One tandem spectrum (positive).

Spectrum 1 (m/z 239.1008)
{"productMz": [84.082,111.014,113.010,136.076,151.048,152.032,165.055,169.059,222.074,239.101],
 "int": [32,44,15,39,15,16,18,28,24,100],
 "ann": ["C5H10N+ loss of C4H6NNaO4","","","C8H10NO+ loss of CH6NNaO3","C5H8N2NaO2+ loss of C4H8O2","C5H7NNaO3+ loss of C4H9NO","C9H9O3+ loss of H7N2NaO","C5H10N2NaO3+ loss of C4H6O","C9H13NNaO4+ loss of NH3","precursor"]}
ID: Composition C9H16N2NaO4+; not identified further. Class: Carboxylic acids and derivatives. This ion alone may not settle the call. tR 90 s.

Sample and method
Organism: Homo sapiens
Instrument: Q Exactive
Study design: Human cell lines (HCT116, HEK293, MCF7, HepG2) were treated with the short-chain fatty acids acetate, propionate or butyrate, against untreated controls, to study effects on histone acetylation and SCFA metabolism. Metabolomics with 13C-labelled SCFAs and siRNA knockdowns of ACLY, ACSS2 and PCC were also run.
Time: 0.16 h
Material: cultured cells
Treatment: untreated
Data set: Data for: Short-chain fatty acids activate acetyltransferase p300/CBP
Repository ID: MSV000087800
